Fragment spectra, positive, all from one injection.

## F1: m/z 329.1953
strong (>30%): 149.1323 [C11H17+ loss of C6H12O6] 107.0857 [C8H11+]
medium (5-30%): 189.1637 [C14H21+ loss of C3H8O6] 93.0699 [C7H9+] 79.0538 [C6H7+] 98.9837 150.1353 119.0850 [C9H11+] 121.1019 209.1544
Which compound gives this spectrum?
Likely formula C17H28O6 ([M+H]+, ion C17H29O6+). Elutes at 3.4 min.

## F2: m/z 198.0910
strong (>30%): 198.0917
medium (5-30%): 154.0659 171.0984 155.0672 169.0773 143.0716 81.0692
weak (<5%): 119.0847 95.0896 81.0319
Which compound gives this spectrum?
Tentative composition C13H12NO+. This scan alone may not settle the call. Elutes at 3.4 min.

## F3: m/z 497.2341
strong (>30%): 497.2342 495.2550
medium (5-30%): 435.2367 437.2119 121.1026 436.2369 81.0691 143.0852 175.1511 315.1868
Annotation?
Neutral losses: C2H4O2 to 437.2119. By mass alone: 143.0852 C11H11+, 81.0691 C6H9+. Elutes at 3.4 min.

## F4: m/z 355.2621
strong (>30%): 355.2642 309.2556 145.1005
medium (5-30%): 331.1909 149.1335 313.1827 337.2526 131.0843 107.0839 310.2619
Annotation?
Composition C24H35O2+; not identified further. Another ion of the same compound would help confirm this. Elutes at 3.5 min.

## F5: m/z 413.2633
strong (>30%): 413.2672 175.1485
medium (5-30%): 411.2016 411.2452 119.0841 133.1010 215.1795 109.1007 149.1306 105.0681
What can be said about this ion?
By mass alone: 133.1010 C10H13+, 109.1007 C8H13+. Elutes at 3.5 min.

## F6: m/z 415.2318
strong (>30%): 175.1486 [C13H19+]
medium (5-30%): 119.0861 [C9H11+] 133.1005 [C10H13+] 413.2588 176.1497 91.0539 [C7H7+] 147.1172 [C11H15+] 105.0700 [C8H9+] 233.1891 [C16H25O+ loss of C5H10O7] 81.0700 [C6H9+]
Annotation?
Tentative composition C21H35O8+. This scan alone may not settle the call. Elutes at 3.5 min.

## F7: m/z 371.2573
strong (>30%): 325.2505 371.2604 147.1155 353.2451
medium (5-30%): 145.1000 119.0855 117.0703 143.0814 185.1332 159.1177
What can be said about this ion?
Neutral losses: CH2O2 to 325.2505. By mass alone: 143.0814 C6H11N2O2+, 119.0855 C9H11+, 117.0703 C9H9+. Elutes at 3.5 min.

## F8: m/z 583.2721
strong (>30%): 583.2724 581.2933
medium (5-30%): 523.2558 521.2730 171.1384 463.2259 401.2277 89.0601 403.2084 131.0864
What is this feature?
By mass alone: 89.0601 C4H9O2+. Elutes at 3.5 min.

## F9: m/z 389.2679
strong (>30%): 371.2568 [C24H35O3+ loss of H2O] 325.2516 [C23H33O+ loss of CH2O2 + H2O] 147.1171 [C11H15+] 353.2484
medium (5-30%): 372.2576 326.2559 197.1290 133.1035 171.1120 145.0999 [C11H13+]
Identity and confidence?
Likely formula C24H36O4 ([M+H]+, ion C24H37O4+). This scan alone may not settle the call. Elutes at 3.5 min.
Possible structures for C24H36O4 [M+H]+ (probability): 3,12-Diketocholanic acid, CC(CCC(=O)O)C1CCC2C3CCC4CC(=O)CCC4(C)C3CC(=O)C12C 0.29 | 7,12-Dioxo-5beta-cholan-24-oic acid, CC(CCC(=O)O)C1CCC2C3C(=O)CC4CCCCC4(C)C3CC(=O)C12C 0.04 | something else 0.67

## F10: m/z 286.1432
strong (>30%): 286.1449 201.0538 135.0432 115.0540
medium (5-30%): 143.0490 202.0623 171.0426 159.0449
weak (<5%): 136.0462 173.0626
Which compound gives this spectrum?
Candidate ion formulas, none certain: C17H20NO3+, score 0.90. If right, neutral C17H19NO3, [M+H]+. If C17H20NO3+: main product ions: 201.0538 C12H9O3+, 143.0490 C10H7O+, 135.0432 C8H7O2+, 115.0540 C9H7+. Elutes at 3.6 min.

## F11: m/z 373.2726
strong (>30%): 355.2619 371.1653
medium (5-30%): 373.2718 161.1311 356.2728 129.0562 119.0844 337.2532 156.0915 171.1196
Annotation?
Composition C24H37O3+; not identified further. Elutes at 3.6 min.

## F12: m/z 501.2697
strong (>30%): 201.1632 [C15H21+]
medium (5-30%): 117.0691 [C9H9+] 145.1011 [C11H13+] 95.0852 [C7H11+] 119.0854 [C9H11+] 131.0841 202.1673 199.1682 [C12H23O2+] 107.0859 [C8H11+] 159.1163 [C12H15+]
Which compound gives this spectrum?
Likely formula C25H40O10 ([M+H]+, ion C25H41O10+). Elutes at 3.6 min.

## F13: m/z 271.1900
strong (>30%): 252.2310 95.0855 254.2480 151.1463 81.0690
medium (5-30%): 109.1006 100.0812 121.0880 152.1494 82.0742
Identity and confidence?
Composition C15H27O4+; not identified further. This scan alone may not settle the call. Some main peaks are unassigned, so the spectrum may be mixed. Elutes at 3.8 min.

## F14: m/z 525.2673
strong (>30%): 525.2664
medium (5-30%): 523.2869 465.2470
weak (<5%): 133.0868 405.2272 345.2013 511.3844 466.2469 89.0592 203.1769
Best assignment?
Neutral losses: C2H4O2 to 465.2470. By mass alone: 89.0592 C4H9O2+. Elutes at 3.8 min.

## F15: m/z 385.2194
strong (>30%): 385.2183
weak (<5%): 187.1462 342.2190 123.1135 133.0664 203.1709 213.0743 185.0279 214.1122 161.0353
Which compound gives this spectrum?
Unknown. Elutes at 3.8 min.

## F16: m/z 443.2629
strong (>30%): 203.1783 [C15H23+] 119.0855 [C9H11+] 95.0846 [C7H11+] 91.0544 [C7H7+] 133.1036
medium (5-30%): 105.0722 147.1172 [C11H15+] 121.1009 [C9H13+] 161.1339 107.0836
Annotation?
Tentative composition C23H39O8+. Elutes at 3.9 min.
Possible structures for C23H38O8 [M+H]+ (probability): Cochliobolin E, CC(=O)OCC1C2C(COC3OC(CO)C(O)C(O)C3O)=C(C)C1(C)CCC2C(C)C 0.11 | something else 0.89

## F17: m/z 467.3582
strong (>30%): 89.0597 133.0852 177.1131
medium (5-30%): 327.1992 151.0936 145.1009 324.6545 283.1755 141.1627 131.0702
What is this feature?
By mass alone: 145.1009 C11H13+, 131.0702 C6H11O3+, 89.0597 C4H9O2+. Possible markers: 89.0597 (polyethylene glycol unit). Elutes at 3.9 min.

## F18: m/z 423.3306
strong (>30%): 89.0600 [C4H9O2+] 133.0856 [C6H13O3+] 283.1743 [C12H27O7+ loss of C10H20]
medium (5-30%): 177.1117 [C8H17O4+] 85.1020 141.1623 284.1819 195.1181 134.0880 199.1693 [C12H23O2+]
Identity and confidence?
Likely formula C22H46O7 ([M+H]+, ion C22H47O7+). This scan alone may not settle the call. Elutes at 3.9 min.
Possible structures for C22H46O7 [M+H]+ (probability): CCCCCCCCCCOCCOCCOCCOCCOCCOCCO 0.28 | OCCCCCCCCCCCCOCCOCCOCCOCCOCCO 0.06 | CCCCCCCCCCC(O)COCCOCCOCCOCCOCCO 0.03 | something else 0.63

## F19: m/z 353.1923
strong (>30%): 353.1913 [precursor] 195.1196
medium (5-30%): 293.1723 [C15H26NaO4+ loss of C2H4O2] 95.0849 [C7H11+] 151.1487 [C11H19+] 89.0590 [C4H9O2+] 133.0847 [C6H13O3+] 351.2082 211.1693 [C13H23O2+ loss of C4H7NaO4] 335.2769
What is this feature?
Tentative composition C17H30NaO6+. This scan alone may not settle the call. Elutes at 4.0 min.

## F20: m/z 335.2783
strong (>30%): 195.1226 [C8H19O5+ loss of C10H20] 89.0590 133.0850
medium (5-30%): 196.1285 177.1097 107.0700 [C4H11O3+] 90.0638 85.0984 87.0494 95.0497 [C6H7O+]
What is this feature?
Likely formula C18H38O5 ([M+H]+, ion C18H39O5+). This scan alone may not settle the call. Elutes at 4.0 min.
Possible structures for C18H38O5 [M+H]+ (probability): 2-[2-[2-(2-decoxyethoxy)ethoxy]ethoxy]ethanol, CCCCCCCCCCOCCOCCOCCOCCO 0.29 | 2-[2-[2-[2-(6-methylnonoxy)ethoxy]ethoxy]ethoxy]ethanol, CCCC(C)CCCCCOCCOCCOCCOCCO 0.04 | 2-[2-[2-[2-(4-methylnonoxy)ethoxy]ethoxy]ethoxy]ethanol, CCCCCC(C)CCCOCCOCCOCCOCCO 0.04 | 2-[2-[2-[2-(3-methylnonoxy)ethoxy]ethoxy]ethoxy]ethanol, CCCCCCC(C)CCOCCOCCOCCOCCO 0.03 | 2-[2-[2-[2-(2-methylnonoxy)ethoxy]ethoxy]ethoxy]ethanol, CCCCCCCC(C)COCCOCCOCCOCCO 0.03 | something else 0.57

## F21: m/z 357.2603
strong (>30%): 357.2593 [precursor]
medium (5-30%): 177.1625 [C13H21+ loss of C5H17NaO5] 121.1015 [C9H13+]
weak (<5%): 107.0838 135.1157 [C10H15+] 95.0849 [C7H11+] 79.0528 178.1685 83.0843 93.0677
Which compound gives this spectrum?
[M+Na]+ of C18H38O5; a weak lead is 2-[2-[2-(2-decoxyethoxy)ethoxy]ethoxy]ethanol, CCCCCCCCCCOCCOCCOCCOCCO or something close to it. Another ion of the same compound would help confirm this. Elutes at 4.0 min.

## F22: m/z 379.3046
strong (>30%): 89.0599 [C4H9O2+] 133.0858 [C6H13O3+] 239.1463
medium (5-30%): 85.0999 379.3019 [precursor] 177.1122 [C8H17O4+] 185.1893 [C12H25O+ loss of C8H18O5] 195.1261 90.0615 99.1182
What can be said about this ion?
Likely formula C20H42O6 ([M+H]+, ion C20H43O6+). This scan alone may not settle the call. Elutes at 4.0 min.
Possible structures for C20H42O6 [M+H]+ (probability): 2-[2-[2-[2-(2-decoxyethoxy)ethoxy]ethoxy]ethoxy]ethanol, CCCCCCCCCCOCCOCCOCCOCCOCCO 0.27 | CC(C)CCCCCCCOCCOCCOCCOCCOCCO 0.07 | CCCCCCC(C)CCOCCOCCOCCOCCOCCO 0.06 | CCCCCCCC(C)COCCOCCOCCOCCOCCO 0.03 | CCCCCC(C)CCCOCCOCCOCCOCCOCCO 0.03 | something else 0.54

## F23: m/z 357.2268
strong (>30%): 177.1635 [C13H21+ loss of C6H12O6]
medium (5-30%): 121.1007 [C9H13+] 135.1174 [C10H15+] 107.0841 178.1667 79.0540 [C6H7+] 195.1771 81.0700 [C6H9+] 235.2023 93.0684
Annotation?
Likely formula C19H32O6 ([M+H]+, ion C19H33O6+). This scan alone may not settle the call. Elutes at 4.0 min.

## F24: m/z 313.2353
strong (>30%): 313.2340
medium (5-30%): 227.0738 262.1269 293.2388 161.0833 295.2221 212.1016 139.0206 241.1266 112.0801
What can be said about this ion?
Tentative composition C16H34NaO4+. Another ion of the same compound would help confirm this. Elutes at 4.1 min.

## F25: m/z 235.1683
strong (>30%): 235.1681 [precursor]
medium (5-30%): 179.1071 [C11H15O2+ loss of C4H8]
weak (<5%): 180.1120 164.0845 133.0823 177.0970 205.0435 135.0772 221.0862 133.9131
What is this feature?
Likely formula C15H22O2 ([M+H]+, ion C15H23O2+). This scan alone may not settle the call. Elutes at 4.5 min.
Possible structures for C15H22O2 [M+H]+ (probability): heptyl 2-methylbenzoate, CCCCCCCOC(=O)c1ccccc1C 0.28 | something else 0.72

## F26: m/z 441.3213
strong (>30%): 315.1797 [C16H27O6+ loss of C9H18] 133.0867 121.0654 [C8H9O+] 439.2667 89.0594
medium (5-30%): 165.0924 85.1011 [C6H13+] 291.2305 [C19H31O2+ loss of C6H14O4] 209.1173 [C12H17O3+] 121.1009 [C9H13+]
Best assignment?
Likely formula C25H44O6 ([M+H]+, ion C25H45O6+). This scan alone may not settle the call. Elutes at 4.6 min.
Possible structures for C25H44O6 [M+H]+ (probability): CCCCCCC(C)(C)c1ccc(OCCOCCOCCOCCOCCO)cc1 0.15 | CCCCCCCCCc1ccc(OCCOCCOCCOCCOCCO)cc1 0.09 | something else 0.76

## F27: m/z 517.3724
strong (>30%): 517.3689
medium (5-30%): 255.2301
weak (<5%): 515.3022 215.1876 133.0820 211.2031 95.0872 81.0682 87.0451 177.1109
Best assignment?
Not annotated. Elutes at 4.6 min.

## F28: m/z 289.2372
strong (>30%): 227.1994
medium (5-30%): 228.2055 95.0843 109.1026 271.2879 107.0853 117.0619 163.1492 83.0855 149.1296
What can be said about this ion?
By mass alone: 83.0855 C6H11+. Candidate ion formulas, none certain: C16H33O4+, score 0.22. Elutes at 4.7 min.

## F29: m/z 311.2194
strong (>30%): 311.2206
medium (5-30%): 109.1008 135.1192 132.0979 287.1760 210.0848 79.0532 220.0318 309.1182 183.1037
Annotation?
By mass alone: 109.1008 C8H13+. Elutes at 4.7 min.

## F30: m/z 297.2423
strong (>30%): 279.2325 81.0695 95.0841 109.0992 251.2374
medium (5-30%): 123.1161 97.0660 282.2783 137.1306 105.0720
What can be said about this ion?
Composition C18H33O3+; not identified further. Elutes at 4.7 min.

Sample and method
Organism or sample type: Homo sapiens
Acquired on: maXis
Study design: Fecal samples from American Gut Project participants, a subset chosen for high or low plant consumption.
Preparation in this study: Fecal samples extracted with ethanol; C18 reversed-phase UPLC on a Bruker maXis Impact, positive-mode LC-MS/MS.
Extract: ethanol
Method: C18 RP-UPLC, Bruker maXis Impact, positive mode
Material: feces
Data set: AGP high/low plant consumption subset
